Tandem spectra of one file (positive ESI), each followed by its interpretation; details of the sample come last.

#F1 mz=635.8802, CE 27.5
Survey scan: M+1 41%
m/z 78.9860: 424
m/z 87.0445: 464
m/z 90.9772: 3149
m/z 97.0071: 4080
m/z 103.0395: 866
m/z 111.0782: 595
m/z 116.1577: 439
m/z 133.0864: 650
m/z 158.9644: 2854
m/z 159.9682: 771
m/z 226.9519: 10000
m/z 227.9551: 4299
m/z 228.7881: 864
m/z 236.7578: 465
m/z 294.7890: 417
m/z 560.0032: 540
Reads as inorganic or metal-containing ion. Observed at 32.8 min.

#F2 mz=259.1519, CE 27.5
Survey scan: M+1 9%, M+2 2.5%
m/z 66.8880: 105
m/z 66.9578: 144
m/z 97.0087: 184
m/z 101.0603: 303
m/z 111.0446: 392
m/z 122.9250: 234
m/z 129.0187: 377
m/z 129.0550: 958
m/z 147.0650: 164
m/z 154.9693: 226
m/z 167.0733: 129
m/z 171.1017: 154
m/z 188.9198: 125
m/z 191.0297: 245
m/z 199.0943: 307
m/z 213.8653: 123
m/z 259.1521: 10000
No annotation. Observed at 32.8 min.

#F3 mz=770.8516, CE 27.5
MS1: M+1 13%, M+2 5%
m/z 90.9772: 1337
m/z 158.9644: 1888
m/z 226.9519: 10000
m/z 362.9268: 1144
Likely salt cluster ion: C11H11O22Na12+. This scan alone may not settle the call. Observed at 32.8 min.

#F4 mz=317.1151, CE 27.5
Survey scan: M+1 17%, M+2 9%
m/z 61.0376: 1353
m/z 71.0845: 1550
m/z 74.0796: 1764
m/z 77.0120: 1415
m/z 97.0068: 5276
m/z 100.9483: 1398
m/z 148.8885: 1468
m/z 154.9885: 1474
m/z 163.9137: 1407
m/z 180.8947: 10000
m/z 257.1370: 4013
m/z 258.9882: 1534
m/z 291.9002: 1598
Composition C16H22KO4+; not identified further. This ion alone may not settle the call. Some main peaks are unassigned, so the spectrum may be mixed. Observed at 32.8 min.

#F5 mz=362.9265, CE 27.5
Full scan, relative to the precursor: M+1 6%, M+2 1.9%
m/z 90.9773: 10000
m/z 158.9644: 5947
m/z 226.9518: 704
Likely salt cluster ion: C5H5O10Na6+. Observed at 32.8 min.

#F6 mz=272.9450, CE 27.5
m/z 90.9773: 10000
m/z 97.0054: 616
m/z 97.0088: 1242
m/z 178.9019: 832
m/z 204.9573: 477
Reads as inorganic or metal-containing ion. This scan alone may not settle the call. The spectrum may be mixed. Observed at 32.8 min.

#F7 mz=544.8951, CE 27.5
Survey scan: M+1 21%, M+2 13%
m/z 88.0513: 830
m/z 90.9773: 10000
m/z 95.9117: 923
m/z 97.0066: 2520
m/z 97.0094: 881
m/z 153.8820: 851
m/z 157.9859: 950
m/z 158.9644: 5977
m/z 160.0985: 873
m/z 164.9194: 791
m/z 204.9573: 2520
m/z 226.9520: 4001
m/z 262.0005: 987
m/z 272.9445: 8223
Reads as inorganic or metal-containing ion. Observed at 32.9 min.

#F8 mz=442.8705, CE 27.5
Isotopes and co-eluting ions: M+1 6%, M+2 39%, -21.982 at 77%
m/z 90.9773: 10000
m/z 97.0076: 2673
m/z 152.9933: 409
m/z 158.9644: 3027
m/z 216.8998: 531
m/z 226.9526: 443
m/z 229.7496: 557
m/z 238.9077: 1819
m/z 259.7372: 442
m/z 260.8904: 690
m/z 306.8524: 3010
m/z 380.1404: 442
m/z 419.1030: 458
Reads as inorganic or metal-containing ion. Observed at 32.9 min.

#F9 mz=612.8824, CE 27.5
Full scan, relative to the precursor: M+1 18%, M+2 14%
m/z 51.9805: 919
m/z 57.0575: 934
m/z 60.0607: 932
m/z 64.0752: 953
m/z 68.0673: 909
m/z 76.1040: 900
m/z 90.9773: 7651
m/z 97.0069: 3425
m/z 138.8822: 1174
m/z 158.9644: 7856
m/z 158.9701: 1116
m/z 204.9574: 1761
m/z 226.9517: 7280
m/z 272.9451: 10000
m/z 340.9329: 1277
Reads as inorganic or metal-containing ion. Observed at 32.9 min.

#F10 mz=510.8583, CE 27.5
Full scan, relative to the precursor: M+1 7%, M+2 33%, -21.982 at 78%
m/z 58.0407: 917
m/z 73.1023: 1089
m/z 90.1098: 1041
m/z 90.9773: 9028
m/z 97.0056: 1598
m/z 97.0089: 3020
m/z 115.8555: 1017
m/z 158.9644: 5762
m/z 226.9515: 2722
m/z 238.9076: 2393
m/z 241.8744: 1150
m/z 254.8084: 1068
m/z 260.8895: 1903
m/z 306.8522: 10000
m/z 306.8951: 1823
Reads as inorganic or metal-containing ion. Observed at 32.9 min.

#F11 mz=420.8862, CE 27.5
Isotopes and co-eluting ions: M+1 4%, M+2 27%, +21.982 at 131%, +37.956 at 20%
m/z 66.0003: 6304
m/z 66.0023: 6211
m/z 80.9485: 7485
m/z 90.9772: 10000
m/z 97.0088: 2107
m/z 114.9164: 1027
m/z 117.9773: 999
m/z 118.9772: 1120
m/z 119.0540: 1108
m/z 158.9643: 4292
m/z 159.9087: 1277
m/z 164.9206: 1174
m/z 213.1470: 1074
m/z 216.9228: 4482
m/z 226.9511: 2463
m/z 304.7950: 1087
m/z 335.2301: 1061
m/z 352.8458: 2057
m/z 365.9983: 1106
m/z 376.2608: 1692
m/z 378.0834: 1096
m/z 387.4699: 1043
Reads as inorganic or metal-containing ion. This scan alone may not settle the call. Observed at 32.9 min.

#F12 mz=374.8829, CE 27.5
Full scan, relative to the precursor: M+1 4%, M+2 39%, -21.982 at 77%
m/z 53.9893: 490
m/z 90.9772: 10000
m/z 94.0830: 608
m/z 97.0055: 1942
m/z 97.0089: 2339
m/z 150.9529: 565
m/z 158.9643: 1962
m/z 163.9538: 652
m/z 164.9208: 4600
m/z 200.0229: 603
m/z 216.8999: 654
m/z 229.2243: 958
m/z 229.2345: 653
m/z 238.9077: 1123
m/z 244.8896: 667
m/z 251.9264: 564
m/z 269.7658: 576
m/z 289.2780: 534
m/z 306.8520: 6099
Reads as inorganic or metal-containing ion. Observed at 32.9 min.

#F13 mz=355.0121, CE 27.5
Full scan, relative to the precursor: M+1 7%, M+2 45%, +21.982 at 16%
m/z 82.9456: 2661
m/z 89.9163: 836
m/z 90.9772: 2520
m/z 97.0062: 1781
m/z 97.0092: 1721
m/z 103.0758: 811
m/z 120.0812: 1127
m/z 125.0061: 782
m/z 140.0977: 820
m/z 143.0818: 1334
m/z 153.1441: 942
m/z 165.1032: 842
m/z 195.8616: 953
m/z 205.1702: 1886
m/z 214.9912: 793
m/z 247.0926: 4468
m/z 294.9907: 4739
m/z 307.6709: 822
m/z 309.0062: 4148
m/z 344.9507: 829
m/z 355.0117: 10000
Precursor loses C2H4O2 to 294.9907. Fragments with one fitting formula: 143.0818 C6H11N2O2+, 120.0812 C8H10N+, 103.0758 C5H11O2+. Possible markers: 120.0812 (phenylalanine immonium). Observed at 32.9 min.

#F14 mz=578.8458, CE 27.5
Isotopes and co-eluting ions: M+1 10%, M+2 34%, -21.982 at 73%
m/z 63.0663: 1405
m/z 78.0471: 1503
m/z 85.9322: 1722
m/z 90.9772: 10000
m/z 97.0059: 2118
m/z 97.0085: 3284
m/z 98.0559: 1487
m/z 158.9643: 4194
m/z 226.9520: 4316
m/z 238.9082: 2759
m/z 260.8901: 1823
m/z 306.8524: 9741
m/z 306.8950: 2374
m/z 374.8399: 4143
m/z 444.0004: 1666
Reads as inorganic or metal-containing ion. Observed at 32.9 min.

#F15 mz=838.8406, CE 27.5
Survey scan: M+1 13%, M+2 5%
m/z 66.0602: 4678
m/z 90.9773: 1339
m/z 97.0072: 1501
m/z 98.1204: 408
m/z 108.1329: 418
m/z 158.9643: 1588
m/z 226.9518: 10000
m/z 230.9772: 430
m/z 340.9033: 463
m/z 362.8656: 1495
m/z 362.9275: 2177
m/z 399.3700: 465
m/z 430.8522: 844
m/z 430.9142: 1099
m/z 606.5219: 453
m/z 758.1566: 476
Likely salt cluster ion: C12H12O24Na13+. Observed at 33.0 min.

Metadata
Species: Homo sapiens
Acquired on: Thermo Q Exactive Orbitrap
Study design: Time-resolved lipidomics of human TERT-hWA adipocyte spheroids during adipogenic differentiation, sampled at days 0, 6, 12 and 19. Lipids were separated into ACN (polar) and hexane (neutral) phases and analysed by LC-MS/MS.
Sample: extract: hexane phase; material: Adipocyte spheroids; treatment: adipogenic differentiation cocktail; strain: TERT-hWA; method: hexane phase; reversed phase C18; positive mode; time: day 12
Project: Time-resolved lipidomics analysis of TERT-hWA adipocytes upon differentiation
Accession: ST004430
